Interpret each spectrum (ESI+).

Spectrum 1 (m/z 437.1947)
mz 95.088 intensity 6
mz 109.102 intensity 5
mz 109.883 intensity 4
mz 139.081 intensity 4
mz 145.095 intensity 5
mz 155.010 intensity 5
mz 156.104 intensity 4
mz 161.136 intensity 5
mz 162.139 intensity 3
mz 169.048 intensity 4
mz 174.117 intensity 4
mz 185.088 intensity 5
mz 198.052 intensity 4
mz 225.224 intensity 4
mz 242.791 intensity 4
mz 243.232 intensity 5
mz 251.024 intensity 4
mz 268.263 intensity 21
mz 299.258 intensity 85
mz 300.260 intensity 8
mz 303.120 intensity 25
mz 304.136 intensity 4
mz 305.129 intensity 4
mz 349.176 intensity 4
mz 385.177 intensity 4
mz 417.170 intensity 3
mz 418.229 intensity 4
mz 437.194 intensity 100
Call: Tentative composition C24H30NaO6+. This scan alone may not settle the call. It comes off at 8.6 min.

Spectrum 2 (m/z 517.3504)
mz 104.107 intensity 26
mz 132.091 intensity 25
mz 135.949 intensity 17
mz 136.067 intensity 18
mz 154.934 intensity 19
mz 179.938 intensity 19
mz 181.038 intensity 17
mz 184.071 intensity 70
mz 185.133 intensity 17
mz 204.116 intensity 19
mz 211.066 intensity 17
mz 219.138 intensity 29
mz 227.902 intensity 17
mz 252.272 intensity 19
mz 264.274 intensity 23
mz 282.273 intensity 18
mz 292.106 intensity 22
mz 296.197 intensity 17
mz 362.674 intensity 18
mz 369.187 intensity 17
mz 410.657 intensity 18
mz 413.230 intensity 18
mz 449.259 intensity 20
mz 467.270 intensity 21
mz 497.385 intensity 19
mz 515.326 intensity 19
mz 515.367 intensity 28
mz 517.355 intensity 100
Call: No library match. No confident formula. Low-mass fragments fit 104.107 C5H14NO+. It comes off at 8.3 min.

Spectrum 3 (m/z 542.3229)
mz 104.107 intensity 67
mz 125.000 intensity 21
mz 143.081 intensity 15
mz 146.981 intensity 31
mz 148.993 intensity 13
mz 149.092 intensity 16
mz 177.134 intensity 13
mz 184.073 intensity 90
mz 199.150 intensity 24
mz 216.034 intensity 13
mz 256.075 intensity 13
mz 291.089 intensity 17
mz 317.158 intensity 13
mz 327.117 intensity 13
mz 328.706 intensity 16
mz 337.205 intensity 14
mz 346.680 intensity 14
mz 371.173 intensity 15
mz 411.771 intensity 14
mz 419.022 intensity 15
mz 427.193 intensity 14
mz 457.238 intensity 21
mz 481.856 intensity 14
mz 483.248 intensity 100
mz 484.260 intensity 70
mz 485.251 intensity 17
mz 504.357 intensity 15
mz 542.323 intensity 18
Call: Fragment formulas: 483.248 C23H41NaO7P+, 146.981 C2H5NaO4P+, 104.107 C5H14NO+. Tentative composition C26H50NNaO7P+. (p = 0.59). It comes off at 8.9 min.

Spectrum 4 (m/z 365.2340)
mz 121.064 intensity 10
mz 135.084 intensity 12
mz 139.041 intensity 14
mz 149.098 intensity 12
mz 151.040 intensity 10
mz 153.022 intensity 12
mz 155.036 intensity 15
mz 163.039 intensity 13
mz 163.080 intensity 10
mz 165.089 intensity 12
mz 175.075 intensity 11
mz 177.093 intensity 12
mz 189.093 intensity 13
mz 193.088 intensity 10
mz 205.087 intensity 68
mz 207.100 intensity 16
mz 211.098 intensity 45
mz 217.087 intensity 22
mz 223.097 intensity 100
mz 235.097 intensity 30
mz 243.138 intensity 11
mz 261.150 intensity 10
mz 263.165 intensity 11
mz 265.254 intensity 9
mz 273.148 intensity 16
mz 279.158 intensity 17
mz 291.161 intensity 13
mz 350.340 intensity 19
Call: Fragments: 235.097 C13H15O4+, 223.097 C12H15O4+, 211.098 C11H15O4+, 205.087 C12H13O3+. Likely formula C21H32O5 ([M+H]+, ion C21H33O5+). (p = 0.85). It comes off at 9.3 min.
Ranked candidates for C21H32O5 [M+H]+: CC(C)=CCC1=C(O)C(O)(CCC(C)C)C(=O)C(C(=O)CC(C)C)=C1O, p=0.28 | CC(C)=CCC(O)C1(O)C(O)=C(C(=O)CC(C)C)C(=O)C1CC=C(C)C, p=0.18 | CCC(C)C(=O)C1C(=O)C(CC=C(C)C)C(O)C(O)(CC=C(C)C)C1=O, p=0.04 | not listed, p=0.50

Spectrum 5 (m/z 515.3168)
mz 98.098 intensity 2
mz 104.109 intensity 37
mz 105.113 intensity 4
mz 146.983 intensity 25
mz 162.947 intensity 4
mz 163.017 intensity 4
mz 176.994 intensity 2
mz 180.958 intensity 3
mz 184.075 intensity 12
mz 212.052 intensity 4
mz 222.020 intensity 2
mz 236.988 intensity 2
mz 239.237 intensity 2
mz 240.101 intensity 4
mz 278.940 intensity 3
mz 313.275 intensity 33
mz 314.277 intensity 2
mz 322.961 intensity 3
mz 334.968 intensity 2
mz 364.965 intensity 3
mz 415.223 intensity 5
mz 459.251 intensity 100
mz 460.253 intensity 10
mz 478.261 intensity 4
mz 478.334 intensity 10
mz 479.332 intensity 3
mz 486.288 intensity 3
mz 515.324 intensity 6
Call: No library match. No confident formula. Mass differences fit C4H8 to 459.251. Low-mass fragments fit 104.109 C5H14NO+. It comes off at 9.2 min.

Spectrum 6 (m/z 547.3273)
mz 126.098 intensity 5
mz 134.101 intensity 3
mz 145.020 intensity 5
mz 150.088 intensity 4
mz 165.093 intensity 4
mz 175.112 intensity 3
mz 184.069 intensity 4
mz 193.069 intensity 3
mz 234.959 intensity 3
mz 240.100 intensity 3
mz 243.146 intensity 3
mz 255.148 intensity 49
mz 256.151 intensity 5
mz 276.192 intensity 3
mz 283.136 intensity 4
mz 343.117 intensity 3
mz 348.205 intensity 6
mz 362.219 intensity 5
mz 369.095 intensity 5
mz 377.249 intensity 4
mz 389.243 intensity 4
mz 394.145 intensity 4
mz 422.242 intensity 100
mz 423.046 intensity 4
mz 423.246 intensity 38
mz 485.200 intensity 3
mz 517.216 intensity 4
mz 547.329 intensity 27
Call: Fragment formulas: 422.242 C25H32N3O3+, 283.136 C18H19O3+. Likely formula C32H42N4O4 ([M+H]+, ion C32H43N4O4+). (p = 0.75). It comes off at 6.9 min.

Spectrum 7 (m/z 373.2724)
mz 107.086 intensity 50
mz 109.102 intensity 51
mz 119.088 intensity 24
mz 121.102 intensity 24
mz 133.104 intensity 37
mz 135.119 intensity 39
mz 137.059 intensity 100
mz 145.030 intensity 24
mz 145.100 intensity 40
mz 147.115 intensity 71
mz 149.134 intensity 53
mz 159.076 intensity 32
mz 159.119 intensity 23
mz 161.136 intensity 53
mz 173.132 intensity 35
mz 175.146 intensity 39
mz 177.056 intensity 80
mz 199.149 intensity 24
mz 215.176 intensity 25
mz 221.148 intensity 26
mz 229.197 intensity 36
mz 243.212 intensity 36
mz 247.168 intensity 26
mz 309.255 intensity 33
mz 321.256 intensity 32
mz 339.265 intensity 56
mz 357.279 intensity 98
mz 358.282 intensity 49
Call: Peaks explained: 177.056 C10H9O3+, 149.134 C11H17+, 145.100 C11H13+, 137.059 C8H9O2+, 109.102 C8H13+, 107.086 C8H11+. Tentative composition C24H37O3+. It comes off at 7.8 min.

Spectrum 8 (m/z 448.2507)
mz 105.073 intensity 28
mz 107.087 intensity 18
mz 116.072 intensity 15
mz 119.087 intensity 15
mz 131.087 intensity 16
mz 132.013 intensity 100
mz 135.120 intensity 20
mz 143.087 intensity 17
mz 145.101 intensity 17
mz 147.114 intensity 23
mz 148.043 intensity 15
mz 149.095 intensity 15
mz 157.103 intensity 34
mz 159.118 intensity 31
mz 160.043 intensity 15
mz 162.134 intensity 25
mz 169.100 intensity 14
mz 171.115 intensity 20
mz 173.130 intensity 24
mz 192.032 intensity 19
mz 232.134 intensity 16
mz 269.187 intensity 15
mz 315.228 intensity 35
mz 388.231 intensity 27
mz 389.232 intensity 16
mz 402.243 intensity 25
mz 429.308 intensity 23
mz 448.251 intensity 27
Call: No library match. No confident formula. Mass differences fit CH2O2 to 402.243, C2H4O2 to 388.231. Low-mass fragments fit 116.072 C5H10NO2+, 107.087 C8H11+. It comes off at 8.3 min.

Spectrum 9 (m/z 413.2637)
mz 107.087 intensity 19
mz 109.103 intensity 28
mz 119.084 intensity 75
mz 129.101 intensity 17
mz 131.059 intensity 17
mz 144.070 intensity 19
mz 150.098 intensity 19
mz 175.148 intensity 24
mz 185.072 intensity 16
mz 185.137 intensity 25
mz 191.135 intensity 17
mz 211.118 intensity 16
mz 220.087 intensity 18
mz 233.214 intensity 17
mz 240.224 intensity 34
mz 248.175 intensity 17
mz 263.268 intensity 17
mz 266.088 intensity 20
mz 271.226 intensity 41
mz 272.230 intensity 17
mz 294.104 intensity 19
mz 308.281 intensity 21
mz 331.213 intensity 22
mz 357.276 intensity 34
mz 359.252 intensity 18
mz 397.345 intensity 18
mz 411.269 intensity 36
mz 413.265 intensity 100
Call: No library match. No confident formula. Low-mass fragments fit 109.103 C8H13+, 107.087 C8H11+. It comes off at 7.6 min.

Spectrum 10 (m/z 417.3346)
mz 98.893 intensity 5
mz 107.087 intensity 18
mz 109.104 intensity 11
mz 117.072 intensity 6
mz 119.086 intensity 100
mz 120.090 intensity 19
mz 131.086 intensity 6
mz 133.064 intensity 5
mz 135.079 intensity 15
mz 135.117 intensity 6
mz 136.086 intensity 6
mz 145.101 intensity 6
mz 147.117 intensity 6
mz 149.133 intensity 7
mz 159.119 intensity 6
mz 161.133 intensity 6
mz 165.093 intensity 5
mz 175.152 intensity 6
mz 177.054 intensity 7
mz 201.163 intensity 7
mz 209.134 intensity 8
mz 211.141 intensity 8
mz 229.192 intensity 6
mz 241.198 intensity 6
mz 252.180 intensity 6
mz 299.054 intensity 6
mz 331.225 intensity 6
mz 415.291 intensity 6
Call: Composition C27H45O3+; not identified further. Class: Steroids and steroid derivatives. This scan alone may not settle the call. (p = 0.97). It comes off at 7.7 min.
Ranked candidates: Calcitriol, C=C1C(=CC=C2CCCC3(C)C2CCC3C(C)CCCC(C)(C)O)CC(O)CC1O as [M+H]+, p=0.16 | CC(CO)CCCC(C)C1CCC2C3C(O)C=C4CC(O)CCC4(C)C3CC(O)C12C as [M+H-H2O]+, p=0.08 | 3alpha,12alpha,25-Trihydroxy-5beta-cholestan-7-one, CC(CCCC(C)(C)O)C1CCC2C3C(=O)CC4CC(O)CCC4(C)C3CC(O)C12C as [M+H-H2O]+, p=0.05 | 7alpha,12alpha,24-trihydroxy-5beta-cholestan-3-one, CC(C)C(O)CCC(C)C1CCC2C3C(O)CC4CC(=O)CCC4(C)C3CC(O)C12C as [M+H-H2O]+, p=0.04 | not listed, p=0.67

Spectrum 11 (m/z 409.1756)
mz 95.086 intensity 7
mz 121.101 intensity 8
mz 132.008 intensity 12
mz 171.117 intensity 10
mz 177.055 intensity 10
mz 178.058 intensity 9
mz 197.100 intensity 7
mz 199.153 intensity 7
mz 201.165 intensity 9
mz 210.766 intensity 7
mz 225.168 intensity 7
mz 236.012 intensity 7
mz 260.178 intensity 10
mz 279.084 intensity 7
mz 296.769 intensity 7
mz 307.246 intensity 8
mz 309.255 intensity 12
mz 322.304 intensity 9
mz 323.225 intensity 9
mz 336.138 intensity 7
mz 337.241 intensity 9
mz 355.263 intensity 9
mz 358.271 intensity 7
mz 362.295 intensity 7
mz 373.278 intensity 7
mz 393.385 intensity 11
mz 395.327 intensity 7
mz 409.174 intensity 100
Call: Tentative composition C21H26N2NaO5+. This ion alone may not settle the call. It comes off at 7.9 min.

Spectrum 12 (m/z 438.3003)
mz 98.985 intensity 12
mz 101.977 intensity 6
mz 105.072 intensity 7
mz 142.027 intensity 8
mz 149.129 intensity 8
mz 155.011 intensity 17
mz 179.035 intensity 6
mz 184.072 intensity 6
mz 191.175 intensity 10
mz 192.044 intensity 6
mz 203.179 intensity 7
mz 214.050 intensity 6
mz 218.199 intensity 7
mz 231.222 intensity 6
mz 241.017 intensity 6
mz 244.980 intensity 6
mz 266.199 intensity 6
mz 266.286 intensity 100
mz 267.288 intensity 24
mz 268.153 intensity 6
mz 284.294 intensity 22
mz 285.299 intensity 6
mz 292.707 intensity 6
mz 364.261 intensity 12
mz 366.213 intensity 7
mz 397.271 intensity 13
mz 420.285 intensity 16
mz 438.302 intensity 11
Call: Fragments: 284.294 C18H38NO+, 266.286 C18H36N+, 155.011 C3H8O5P+. A weak lead: LPE O-16:1, C21H44NO6P, [M+H]+. (p = 0.56). It comes off at 9.3 min.

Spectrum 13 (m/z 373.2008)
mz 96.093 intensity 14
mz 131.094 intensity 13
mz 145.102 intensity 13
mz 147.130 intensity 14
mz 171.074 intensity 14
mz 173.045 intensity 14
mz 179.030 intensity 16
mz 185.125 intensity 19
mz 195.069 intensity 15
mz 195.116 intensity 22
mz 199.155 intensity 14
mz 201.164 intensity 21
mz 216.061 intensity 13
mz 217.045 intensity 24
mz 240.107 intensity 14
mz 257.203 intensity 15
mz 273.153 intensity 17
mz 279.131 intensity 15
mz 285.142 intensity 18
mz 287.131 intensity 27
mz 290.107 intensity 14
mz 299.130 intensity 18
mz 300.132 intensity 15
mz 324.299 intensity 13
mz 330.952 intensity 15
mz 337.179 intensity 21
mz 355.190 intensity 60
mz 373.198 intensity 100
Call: Tentative composition C20H30NaO5+. This scan alone may not settle the call. Much of the strong signal is not assigned to this ion. It comes off at 9.0 min.

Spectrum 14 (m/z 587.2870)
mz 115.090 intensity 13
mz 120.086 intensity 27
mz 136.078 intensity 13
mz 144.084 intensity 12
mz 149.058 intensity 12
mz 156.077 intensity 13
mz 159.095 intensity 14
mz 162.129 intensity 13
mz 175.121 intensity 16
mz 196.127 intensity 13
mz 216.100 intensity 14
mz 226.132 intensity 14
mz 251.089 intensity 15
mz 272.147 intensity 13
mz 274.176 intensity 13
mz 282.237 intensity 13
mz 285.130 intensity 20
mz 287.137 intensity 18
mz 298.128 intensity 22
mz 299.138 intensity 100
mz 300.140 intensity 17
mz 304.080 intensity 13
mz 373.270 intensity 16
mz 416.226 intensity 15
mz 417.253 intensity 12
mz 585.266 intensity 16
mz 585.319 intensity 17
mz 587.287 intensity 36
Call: Tentative composition C33H39N4O6+. This scan alone may not settle the call. (p = 0.67). It comes off at 6.9 min.
Ranked candidates for C33H38N4O6 [M+H]+: CC=C1C(=Cc2[nH]c(C=c3[nH]c(=CC4=NC(=O)C(CC)=C4C)c(C)c3CCC(=O)O)c(CCC(=O)O)c2C)N=C(O)C1C, p=0.09 | CCC1=C(C)C(C=c2[nH]c(=Cc3[nH]c(C=C4NC(=O)C(C)=C4CC)c(C)c3CCC(=O)O)c(CCC(=O)O)c2C)=NC1=O, p=0.07 | not listed, p=0.84

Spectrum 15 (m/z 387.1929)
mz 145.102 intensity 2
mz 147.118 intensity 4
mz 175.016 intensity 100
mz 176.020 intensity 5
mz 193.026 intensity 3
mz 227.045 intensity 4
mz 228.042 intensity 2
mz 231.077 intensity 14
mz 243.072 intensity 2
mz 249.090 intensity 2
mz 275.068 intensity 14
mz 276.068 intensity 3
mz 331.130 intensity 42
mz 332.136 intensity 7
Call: Main product ions: 331.130 C15H24O6P+, 275.068 C11H16O6P+, 231.077 C10H16O4P+, 227.045 C10H12O4P+, 175.016 C6H8O4P+. Tentative composition C19H32O6P+. (p = 0.66). It comes off at 7.9 min.
Ranked candidates for C19H31O6P [M+H]+: CC(C)(C)c1ccc(OP2(=O)OCC(CO)(CO)CO2)c(C(C)(C)C)c1 (in silico), p=0.18 | not listed, p=0.82

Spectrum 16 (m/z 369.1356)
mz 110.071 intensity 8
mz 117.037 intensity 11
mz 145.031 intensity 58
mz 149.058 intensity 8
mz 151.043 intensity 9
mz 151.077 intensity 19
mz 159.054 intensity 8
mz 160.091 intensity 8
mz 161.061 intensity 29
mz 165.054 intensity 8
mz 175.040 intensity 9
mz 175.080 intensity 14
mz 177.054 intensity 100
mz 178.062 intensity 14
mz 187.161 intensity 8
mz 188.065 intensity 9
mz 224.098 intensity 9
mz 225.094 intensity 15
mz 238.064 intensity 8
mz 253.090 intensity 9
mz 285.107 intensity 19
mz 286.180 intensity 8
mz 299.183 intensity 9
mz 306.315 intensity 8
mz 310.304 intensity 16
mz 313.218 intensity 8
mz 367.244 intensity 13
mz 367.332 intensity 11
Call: Main product ions: 177.054 C10H9O3+, 161.061 C10H9O2+. Likely formula C21H20O6 ([M+H]+, ion C21H21O6+). (p = 0.83). It comes off at 9.0 min.
Ranked candidates for C21H20O6 [M+H]+: Curcumin, COc1cc(C=CC(=O)C=C(O)C=Cc2ccc(O)c(OC)c2)ccc1O, p=0.03 | COc1cc(C=CC(=O)C=C(O)C=Cc2ccc(O)c(CO)c2)ccc1O, p=0.03 | COc1ccc(C=CC(=O)CC(=O)C=Cc2cccc(O)c2OC)cc1O, p=0.03 | 1,7-bis(3-hydroxy-4-methoxyphenyl)hepta-1,6-diene-3,5-dione, COc1ccc(C=CC(=O)CC(=O)C=Cc2ccc(OC)c(O)c2)cc1O, p=0.03 | not listed, p=0.88

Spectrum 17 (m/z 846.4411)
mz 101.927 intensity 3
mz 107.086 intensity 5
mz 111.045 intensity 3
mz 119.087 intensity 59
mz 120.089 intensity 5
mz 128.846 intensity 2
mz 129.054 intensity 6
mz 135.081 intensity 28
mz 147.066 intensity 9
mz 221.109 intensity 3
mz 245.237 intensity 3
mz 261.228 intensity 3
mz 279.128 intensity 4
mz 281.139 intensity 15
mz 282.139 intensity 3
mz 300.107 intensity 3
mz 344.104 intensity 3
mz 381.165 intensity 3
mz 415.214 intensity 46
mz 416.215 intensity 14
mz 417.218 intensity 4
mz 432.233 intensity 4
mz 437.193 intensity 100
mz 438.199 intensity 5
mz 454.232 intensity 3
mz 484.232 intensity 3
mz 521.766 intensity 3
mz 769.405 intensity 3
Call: Tentative composition C48H64NO12+. This ion alone may not settle the call. (p = 0.62). It comes off at 8.2 min.

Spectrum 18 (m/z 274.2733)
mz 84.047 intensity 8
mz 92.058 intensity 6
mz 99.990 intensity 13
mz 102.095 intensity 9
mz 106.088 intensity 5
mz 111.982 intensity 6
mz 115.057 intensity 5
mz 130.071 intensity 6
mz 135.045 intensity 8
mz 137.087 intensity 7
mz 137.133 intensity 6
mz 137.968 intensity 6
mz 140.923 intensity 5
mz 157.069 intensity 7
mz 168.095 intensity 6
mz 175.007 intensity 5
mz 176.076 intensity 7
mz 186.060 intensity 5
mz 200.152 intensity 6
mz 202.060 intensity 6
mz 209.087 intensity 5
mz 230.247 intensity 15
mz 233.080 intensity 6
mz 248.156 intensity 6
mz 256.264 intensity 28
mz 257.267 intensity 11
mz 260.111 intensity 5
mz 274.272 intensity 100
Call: Main product ions: 256.264 C16H34NO+, 230.247 C14H32NO+, 137.133 C10H17+, 106.088 C4H12NO2+. Tentative composition C16H36NO2+. It comes off at 7.0 min.

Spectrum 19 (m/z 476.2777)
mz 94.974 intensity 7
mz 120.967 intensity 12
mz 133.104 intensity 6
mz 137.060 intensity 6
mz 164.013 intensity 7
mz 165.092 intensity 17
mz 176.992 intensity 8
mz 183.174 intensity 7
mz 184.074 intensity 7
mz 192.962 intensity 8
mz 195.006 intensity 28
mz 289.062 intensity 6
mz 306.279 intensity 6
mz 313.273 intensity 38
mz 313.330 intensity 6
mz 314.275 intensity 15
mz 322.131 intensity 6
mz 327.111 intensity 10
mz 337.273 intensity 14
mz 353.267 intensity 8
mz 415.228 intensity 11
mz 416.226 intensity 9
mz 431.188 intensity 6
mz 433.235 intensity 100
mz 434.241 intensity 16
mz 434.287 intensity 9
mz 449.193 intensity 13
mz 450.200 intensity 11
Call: Assigned ions: 433.235 C19H39NaO7P+, 313.273 C19H37O3+. A weak lead: LPE 16:0, C21H44NO7P, [M+Na]+. (p = 0.63). It comes off at 9.1 min.

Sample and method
Sample origin: Homo sapiens
MS platform: maXis
Study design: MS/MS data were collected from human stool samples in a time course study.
Material: stool
Method: maXis instrument, MS/MS
Title: Human Stool Study from Human Stool
Keywords: Human, Time Course, Stool
